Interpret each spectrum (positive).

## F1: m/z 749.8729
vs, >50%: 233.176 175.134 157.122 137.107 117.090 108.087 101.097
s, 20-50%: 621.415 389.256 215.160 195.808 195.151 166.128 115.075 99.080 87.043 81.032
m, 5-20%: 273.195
By mass alone: 137.107 C8H13N2+, 115.075 C6H11O2+. No formula scored well. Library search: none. Observed at 9.3 min.

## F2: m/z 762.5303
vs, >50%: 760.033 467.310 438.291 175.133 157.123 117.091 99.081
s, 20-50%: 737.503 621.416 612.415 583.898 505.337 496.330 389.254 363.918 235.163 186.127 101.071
By mass alone: 117.091 C6H13O2+, 101.071 C4H9N2O+. No formula scored well. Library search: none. Observed at 9.3 min.

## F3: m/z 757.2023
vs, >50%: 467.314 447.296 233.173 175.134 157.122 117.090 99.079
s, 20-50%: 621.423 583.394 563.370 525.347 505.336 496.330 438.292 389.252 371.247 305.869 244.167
By mass alone: 157.122 C9H17O2+. No formula scored well. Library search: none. Observed at 9.3 min.

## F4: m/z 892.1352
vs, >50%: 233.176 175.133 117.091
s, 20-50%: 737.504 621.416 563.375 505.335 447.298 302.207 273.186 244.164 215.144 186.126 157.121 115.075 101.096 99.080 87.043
By mass alone: 117.091 C6H13O2+, 115.075 C6H11O2+, 101.096 C6H13O+. No formula scored well. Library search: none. Observed at 9.3 min.

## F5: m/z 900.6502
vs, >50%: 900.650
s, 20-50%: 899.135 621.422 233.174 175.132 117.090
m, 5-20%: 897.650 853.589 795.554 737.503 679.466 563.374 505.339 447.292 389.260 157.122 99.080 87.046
By mass alone: 157.122 C9H17O2+, 99.080 C6H11O+. No formula scored well. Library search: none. Observed at 9.3 min.

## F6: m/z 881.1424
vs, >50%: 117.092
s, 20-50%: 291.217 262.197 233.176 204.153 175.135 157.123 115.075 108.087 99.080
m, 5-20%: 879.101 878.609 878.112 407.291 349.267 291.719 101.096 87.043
By mass alone: 115.075 C6H11O2+, 101.096 C6H13O+. No formula scored well. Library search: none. Observed at 9.3 min.

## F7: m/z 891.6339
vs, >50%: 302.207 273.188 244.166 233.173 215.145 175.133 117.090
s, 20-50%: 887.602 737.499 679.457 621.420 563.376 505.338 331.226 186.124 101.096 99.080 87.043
By mass alone: 101.096 C6H13O+, 99.080 C6H11O+. No formula scored well. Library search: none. Observed at 9.3 min.

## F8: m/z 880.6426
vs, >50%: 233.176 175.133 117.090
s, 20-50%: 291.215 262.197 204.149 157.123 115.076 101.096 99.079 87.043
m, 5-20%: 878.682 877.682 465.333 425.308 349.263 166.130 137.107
By mass alone: 157.123 C9H17O2+, 137.107 C8H13N2+, 101.096 C6H13O+. No formula scored well. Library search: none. Observed at 9.3 min.

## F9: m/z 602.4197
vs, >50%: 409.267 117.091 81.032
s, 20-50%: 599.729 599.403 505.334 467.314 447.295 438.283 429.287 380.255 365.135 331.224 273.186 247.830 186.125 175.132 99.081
By mass alone: 117.091 C6H13O2+, 99.081 C6H11O+. No formula scored well. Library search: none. Observed at 9.3 min.

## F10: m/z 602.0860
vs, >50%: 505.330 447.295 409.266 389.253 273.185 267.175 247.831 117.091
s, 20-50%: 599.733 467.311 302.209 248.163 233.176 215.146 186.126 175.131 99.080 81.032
By mass alone: 117.091 C6H13O2+, 99.080 C6H11O+. No formula scored well. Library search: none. Observed at 9.3 min.

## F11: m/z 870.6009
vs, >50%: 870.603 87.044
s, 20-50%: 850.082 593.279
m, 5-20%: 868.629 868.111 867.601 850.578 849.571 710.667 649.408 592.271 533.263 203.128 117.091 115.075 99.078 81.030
By mass alone: 117.091 C6H13O2+, 115.075 C6H11O2+, 87.044 C4H7O2+. No formula scored well. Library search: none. Observed at 9.3 min.

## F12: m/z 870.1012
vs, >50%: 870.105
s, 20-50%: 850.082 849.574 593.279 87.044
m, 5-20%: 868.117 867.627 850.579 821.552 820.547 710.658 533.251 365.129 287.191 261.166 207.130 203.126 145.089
By mass alone: 87.044 C4H7O2+. No formula scored well. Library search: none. Observed at 9.4 min.

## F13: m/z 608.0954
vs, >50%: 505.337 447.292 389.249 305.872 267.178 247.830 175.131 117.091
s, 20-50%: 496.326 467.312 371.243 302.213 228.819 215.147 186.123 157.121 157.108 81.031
By mass alone: 157.108 C6H13N4O+, 117.091 C6H13O2+. No formula scored well. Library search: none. Observed at 9.4 min.

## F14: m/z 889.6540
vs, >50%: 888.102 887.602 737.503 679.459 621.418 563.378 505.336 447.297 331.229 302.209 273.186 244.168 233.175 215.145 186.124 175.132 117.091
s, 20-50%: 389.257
By mass alone: 117.091 C6H13O2+. No formula scored well. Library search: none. Observed at 9.4 min.

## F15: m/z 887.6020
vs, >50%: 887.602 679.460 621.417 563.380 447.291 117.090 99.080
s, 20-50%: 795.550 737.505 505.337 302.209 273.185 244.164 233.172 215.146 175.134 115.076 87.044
By mass alone: 87.044 C4H7O2+. No formula scored well. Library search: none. Observed at 9.4 min.

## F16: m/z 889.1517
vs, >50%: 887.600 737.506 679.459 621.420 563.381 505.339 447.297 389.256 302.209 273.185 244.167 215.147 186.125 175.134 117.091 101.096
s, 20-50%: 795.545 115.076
By mass alone: 117.091 C6H13O2+, 115.076 C6H11O2+, 101.096 C6H13O+. No formula scored well. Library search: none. Observed at 9.4 min.

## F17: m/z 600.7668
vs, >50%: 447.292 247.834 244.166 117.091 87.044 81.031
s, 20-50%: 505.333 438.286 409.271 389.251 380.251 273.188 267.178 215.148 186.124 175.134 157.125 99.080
By mass alone: 117.091 C6H13O2+, 99.080 C6H11O+, 87.044 C4H7O2+. No formula scored well. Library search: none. Observed at 9.4 min.

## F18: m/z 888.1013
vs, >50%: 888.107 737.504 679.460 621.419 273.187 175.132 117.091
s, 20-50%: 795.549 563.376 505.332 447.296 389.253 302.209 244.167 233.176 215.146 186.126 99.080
By mass alone: 117.091 C6H13O2+. No formula scored well. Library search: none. Observed at 9.4 min.

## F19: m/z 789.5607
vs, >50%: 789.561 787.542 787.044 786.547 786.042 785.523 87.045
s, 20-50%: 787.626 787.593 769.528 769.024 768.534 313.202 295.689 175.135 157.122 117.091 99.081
By mass alone: 157.122 C9H17O2+, 117.091 C6H13O2+. No formula scored well. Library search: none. Observed at 9.4 min.

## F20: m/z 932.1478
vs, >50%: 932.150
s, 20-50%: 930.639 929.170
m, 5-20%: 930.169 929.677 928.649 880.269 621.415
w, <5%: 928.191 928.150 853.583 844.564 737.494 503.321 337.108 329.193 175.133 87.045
No formula scored well. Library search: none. Observed at 9.4 min.

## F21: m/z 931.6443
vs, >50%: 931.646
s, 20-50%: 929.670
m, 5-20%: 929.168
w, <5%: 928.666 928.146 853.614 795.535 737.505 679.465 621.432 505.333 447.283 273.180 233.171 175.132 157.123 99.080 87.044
By mass alone: 99.080 C6H11O+, 87.044 C4H7O2+. No formula scored well. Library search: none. Observed at 9.5 min.

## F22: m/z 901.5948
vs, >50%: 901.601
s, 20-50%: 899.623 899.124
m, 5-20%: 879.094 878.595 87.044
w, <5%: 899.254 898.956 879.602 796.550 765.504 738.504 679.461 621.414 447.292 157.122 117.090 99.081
By mass alone: 99.081 C6H11O+, 87.044 C4H7O2+. No formula scored well. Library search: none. Observed at 9.5 min.

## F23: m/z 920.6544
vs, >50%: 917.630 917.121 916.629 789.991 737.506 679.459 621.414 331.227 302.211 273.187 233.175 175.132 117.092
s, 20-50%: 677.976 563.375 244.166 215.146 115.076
By mass alone: 115.076 C6H11O2+. No formula scored well. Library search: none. Observed at 9.5 min.

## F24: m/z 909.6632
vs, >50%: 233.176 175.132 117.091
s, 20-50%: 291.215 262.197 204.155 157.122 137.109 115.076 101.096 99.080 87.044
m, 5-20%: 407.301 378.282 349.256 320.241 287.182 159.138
By mass alone: 159.138 C9H19O2+, 157.122 C9H17O2+, 117.091 C6H13O2+, 101.096 C6H13O+, 87.044 C4H7O2+. No formula scored well. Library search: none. Observed at 9.5 min.

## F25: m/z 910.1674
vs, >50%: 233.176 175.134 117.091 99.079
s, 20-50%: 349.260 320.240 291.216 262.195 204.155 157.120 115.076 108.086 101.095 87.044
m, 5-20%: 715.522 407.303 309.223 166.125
By mass alone: 117.091 C6H13O2+, 87.044 C4H7O2+. No formula scored well. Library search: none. Observed at 9.6 min.

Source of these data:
Source: Homo sapiens
MS platform: maXis
Sample: material: feces
Project: Danone fermentation study
MassIVE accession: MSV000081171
